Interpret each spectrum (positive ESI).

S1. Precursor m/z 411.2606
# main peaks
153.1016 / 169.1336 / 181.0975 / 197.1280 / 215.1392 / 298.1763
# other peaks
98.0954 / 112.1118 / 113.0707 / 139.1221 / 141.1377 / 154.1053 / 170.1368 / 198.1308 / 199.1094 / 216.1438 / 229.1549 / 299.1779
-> C20H35N4O5+; most likely C20H34N4O5 as [M+H]+. No structure assigned. Retention 3.1 min.
Peak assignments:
197.1280: C10H17N2O2+
169.1336: C9H17N2O+
153.1016: C8H13N2O+
141.1377: C8H17N2+
139.1221: C8H15N2+
113.0707: C5H9N2O+
112.1118: C7H14N+
98.0954: C6H12N+

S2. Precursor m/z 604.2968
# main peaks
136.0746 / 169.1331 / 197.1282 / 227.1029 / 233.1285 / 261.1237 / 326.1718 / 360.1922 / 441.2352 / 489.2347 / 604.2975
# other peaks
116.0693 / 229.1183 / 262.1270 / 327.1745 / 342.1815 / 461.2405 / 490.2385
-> Likely beta-casochemotide-1, CC(C)C(NC(=O)C1CCCN1C(=O)C(N)Cc1ccc(O)cc1)C(=O)NC(CCC(=O)O)C(=O)N1CCCC1C(=O)O or a close isomer (C29H41N5O9, [M+H]+). Likely class: Polypeptides. Retention 3.2 min.
Possible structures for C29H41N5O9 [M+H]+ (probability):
beta-casochemotide-1, CC(C)C(NC(=O)C1CCCN1C(=O)C(N)Cc1ccc(O)cc1)C(=O)NC(CCC(=O)O)C(=O)N1CCCC1C(=O)O, p=0.74
other, p=0.26
Peak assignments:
604.2975: precursor
461.2405: C28H33N2O4+
441.2352: C25H33N2O5+
342.1815: C12H28N3O8+
326.1718: C20H24NO3+
233.1285: C13H17N2O2+
197.1282: C10H17N2O2+
169.1331: C9H17N2O+
136.0746: C8H10NO+
116.0693: C5H10NO2+

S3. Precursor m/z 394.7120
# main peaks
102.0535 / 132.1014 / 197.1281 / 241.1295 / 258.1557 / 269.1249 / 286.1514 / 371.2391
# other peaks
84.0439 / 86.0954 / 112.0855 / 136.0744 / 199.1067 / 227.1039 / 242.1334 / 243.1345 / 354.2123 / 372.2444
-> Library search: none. No formula scored well. Low-mass fragments fit 102.0535 C4H8NO2+, 86.0954 C5H12N+, 84.0439 C4H6NO+. Retention 3.2 min.

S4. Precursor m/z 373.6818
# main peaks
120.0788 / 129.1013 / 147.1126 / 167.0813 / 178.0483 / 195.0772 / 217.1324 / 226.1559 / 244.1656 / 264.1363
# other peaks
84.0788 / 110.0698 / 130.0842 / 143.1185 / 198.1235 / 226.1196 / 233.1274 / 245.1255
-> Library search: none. No formula scored well. Low-mass fragments fit 84.0788 C5H10N+. Retention 3.3 min.

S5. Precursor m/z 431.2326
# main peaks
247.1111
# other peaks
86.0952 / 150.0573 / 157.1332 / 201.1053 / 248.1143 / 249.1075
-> [M+H]+ of C19H34N4O5S; a weak lead is CCC(C)C(NC(=O)C(C)N)C(=O)N1CCCC1C(=O)NC(CCSC)C(=O)O or something close to it. Retention 3.3 min.
Possible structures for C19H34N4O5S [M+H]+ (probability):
CCC(C)C(NC(=O)C(C)N)C(=O)N1CCCC1C(=O)NC(CCSC)C(=O)O, p=0.35
CSCCC(NC(=O)C1CCCN1C(=O)C(CC(C)C)NC(=O)C(C)N)C(=O)O, p=0.18
other, p=0.47
Peak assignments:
247.1111: C10H19N2O3S+
157.1332: C8H17N2O+

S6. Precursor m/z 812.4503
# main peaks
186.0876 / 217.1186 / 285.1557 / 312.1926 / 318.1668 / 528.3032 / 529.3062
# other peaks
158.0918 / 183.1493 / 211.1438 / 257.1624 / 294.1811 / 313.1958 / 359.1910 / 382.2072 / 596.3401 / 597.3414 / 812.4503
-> C36H62N9O12+; most likely C36H61N9O12 as [M+H]+. No structure assigned. Retention 3.3 min.
Peak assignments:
812.4503: precursor
257.1624: C16H21N2O+
217.1186: C10H13N6+
211.1438: C11H19N2O2+
183.1493: C10H19N2O+
158.0918: C6H12N3O2+

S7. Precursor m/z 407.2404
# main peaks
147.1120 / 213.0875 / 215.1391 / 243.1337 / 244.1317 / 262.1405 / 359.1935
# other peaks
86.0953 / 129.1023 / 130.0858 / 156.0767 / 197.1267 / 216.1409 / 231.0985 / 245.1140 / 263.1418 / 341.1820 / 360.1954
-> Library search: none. No formula scored well. Low-mass fragments fit 129.1023 C6H13N2O+, 86.0953 C5H12N+. Retention 3.3 min.

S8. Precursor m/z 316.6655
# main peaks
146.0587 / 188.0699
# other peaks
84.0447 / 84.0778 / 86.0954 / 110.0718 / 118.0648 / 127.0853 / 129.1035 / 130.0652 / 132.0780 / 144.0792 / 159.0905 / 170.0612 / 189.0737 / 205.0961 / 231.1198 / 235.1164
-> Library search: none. No formula scored well. Low-mass fragments fit 86.0954 C5H12N+, 84.0447 C4H6NO+. Retention 3.3 min.

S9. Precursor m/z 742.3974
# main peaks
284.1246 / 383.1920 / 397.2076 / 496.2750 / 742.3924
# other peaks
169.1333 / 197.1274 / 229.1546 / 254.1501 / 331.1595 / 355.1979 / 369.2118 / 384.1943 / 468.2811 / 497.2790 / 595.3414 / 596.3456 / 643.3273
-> [M+H]+ of C33H55N7O12; a weak lead is CCC(C)C(NC(=O)C(CCC(=O)O)NC(=O)CNC(=O)C1CCCN1C(=O)C(N)C(C)C)C(=O)NC(C(=O)NC(CCC(=O)O)C(=O)O)C(C)C or something close to it. Retention 3.3 min.
Possible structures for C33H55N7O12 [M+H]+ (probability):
CCC(C)C(NC(=O)C(CCC(=O)O)NC(=O)CNC(=O)C1CCCN1C(=O)C(N)C(C)C)C(=O)NC(C(=O)NC(CCC(=O)O)C(=O)O)C(C)C, p=0.29
other, p=0.71
Peak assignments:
742.3924: precursor
643.3273: C28H47N6O11+ (C5H9NO lost)
355.1979: C21H27N2O3+
229.1546: C11H21N2O3+
197.1274: C10H17N2O2+
169.1333: C9H17N2O+

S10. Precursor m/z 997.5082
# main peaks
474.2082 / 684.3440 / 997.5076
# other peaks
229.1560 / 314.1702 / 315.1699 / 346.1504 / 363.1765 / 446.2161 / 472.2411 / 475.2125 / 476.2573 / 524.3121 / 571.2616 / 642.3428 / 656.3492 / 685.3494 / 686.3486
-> C46H69N12O13+; most likely C46H68N12O13 as [M+H]+. No structure assigned. Retention 3.3 min.
Possible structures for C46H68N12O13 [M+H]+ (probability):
CC(C)CC(NC(=O)C1CCCN1C(=O)C(CCC(N)=O)NC(=O)C(Cc1cnc[nH]1)NC(=O)C1CCCN1C(=O)C1CCC(=O)N1)C(=O)N1CCCC1C(=O)N1CCCC1C(=O)NC(C(=O)O)C(C)O (in silico), p=0.08
CCC(C)C(NC(=O)C1CCCN1C(=O)C(CCC(N)=O)NC(=O)C(Cc1cnc[nH]1)NC(=O)C1CCCN1C(=O)C1CCC(=O)N1)C(=O)N1CCCC1C(=O)N1CCCC1C(=O)NC(C(=O)O)C(C)O (in silico), p=0.03
other, p=0.89
Peak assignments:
997.5076: precursor
229.1560: C16H21O+

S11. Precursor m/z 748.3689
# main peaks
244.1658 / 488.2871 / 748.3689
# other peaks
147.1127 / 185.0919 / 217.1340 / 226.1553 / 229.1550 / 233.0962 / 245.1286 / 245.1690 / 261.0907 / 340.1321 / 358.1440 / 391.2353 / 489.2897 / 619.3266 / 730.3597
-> Likely CSCCC(NC(=O)C(N)CCC(=O)O)C(=O)N1CCCC1C(=O)NC(Cc1ccccc1)C(=O)N1CCCC1C(=O)NC(CCCCN)C(=O)O or a close isomer (C35H53N7O9S, [M+H]+). Likely class: Polypeptides. Retention 3.4 min.
Possible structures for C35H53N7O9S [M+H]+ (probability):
CSCCC(NC(=O)C(N)CCC(=O)O)C(=O)N1CCCC1C(=O)NC(Cc1ccccc1)C(=O)N1CCCC1C(=O)NC(CCCCN)C(=O)O, p=0.74
other, p=0.26
Peak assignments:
748.3689: precursor
730.3597: C35H52N7O8S+ (H2O lost)
185.0919: C8H13N2O3+
147.1127: C6H15N2O2+

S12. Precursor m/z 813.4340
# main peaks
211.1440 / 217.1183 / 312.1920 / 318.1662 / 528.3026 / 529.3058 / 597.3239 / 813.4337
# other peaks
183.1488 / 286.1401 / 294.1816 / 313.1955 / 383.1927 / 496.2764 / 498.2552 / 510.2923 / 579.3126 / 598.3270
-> C36H61N8O13+; most likely C36H60N8O13 as [M+H]+. No structure assigned. Retention 3.4 min.
Peak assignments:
813.4337: precursor
294.1816: C20H24NO+
211.1440: C11H19N2O2+
183.1488: C10H19N2O+

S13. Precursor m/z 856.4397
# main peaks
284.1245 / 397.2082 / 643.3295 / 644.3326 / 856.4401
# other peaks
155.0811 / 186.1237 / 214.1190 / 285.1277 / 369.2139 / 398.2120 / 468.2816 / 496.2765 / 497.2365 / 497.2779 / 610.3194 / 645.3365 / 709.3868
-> C37H62N9O14+; most likely C37H61N9O14 as [M+H]+. No structure assigned. Retention 3.4 min.
Possible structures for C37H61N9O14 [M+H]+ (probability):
CCC(C)C(NC(=O)C(CCC(=O)O)NC(=O)CNC(=O)C1CCCN1C(=O)C(NC(=O)C(N)CC(N)=O)C(C)C)C(=O)NC(C(=O)NC(CCC(=O)O)C(=O)O)C(C)C (in silico), p=0.07
CC(C)CC(NC(=O)C(CCC(=O)O)NC(=O)CNC(=O)C1CCCN1C(=O)C(NC(=O)C(N)CC(N)=O)C(C)C)C(=O)NC(C(=O)NC(CCC(=O)O)C(=O)O)C(C)C (in silico), p=0.04
other, p=0.89
Peak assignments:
856.4401: precursor
155.0811: C7H11N2O2+

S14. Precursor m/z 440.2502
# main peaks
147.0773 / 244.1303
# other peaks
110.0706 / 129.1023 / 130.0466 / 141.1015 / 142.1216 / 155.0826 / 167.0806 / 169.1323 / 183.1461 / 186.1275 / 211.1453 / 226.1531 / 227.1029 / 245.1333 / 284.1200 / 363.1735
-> C20H34N5O6+; most likely C20H33N5O6 as [M+H]+. No structure assigned. This scan alone may not settle the call. Retention 3.4 min.
Possible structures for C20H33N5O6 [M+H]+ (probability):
CC(C)C(NC(=O)C1CCCN1)C(=O)N1CCCC1C(=O)NC(CCC(N)=O)C(=O)O (in silico), p=0.13
other, p=0.87
Peak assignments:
284.1200: C12H18N3O5+
244.1303: C15H18NO2+
226.1531: C11H20N3O2+
211.1453: C16H19+
186.1275: C13H16N+
169.1323: C9H17N2O+
167.0806: C8H11N2O2+
142.1216: C8H16NO+
141.1015: C7H13N2O+
129.1023: C6H13N2O+
110.0706: C5H8N3+

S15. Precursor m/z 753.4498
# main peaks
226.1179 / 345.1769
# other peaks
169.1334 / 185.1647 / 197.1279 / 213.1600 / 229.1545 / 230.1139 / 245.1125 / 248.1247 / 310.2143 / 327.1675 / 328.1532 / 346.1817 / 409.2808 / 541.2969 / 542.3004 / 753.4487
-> C35H61N8O10+; most likely C35H60N8O10 as [M+H]+. No structure assigned. Retention 3.6 min.
Possible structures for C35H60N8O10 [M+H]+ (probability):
CC(C)CC(NC(=O)C(N)C(C)C)C(=O)N1CCCC1C(=O)NC(C(=O)N1CCCC1C(=O)NC(CCC(N)=O)C(=O)NC(C(=O)O)C(C)O)C(C)C (in silico), p=0.06
CCC(C)C(NC(=O)C(N)C(C)C)C(=O)N1CCCC1C(=O)NC(C(=O)N1CCCC1C(=O)NC(CCC(N)=O)C(=O)NC(C(=O)O)C(C)O)C(C)C (in silico), p=0.04
other, p=0.90
Peak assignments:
753.4487: precursor
310.2143: C21H28NO+
229.1545: C11H21N2O3+
226.1179: C10H16N3O3+
197.1279: C10H17N2O2+
185.1647: C10H21N2O+
169.1334: C9H17N2O+

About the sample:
Sample origin: Staphylococcus aureus
Mass spectrometer: impact
Sample: medium: CA-MHB; method: positive polarity, MS2; time: 0.75 h; strain: D592
Title: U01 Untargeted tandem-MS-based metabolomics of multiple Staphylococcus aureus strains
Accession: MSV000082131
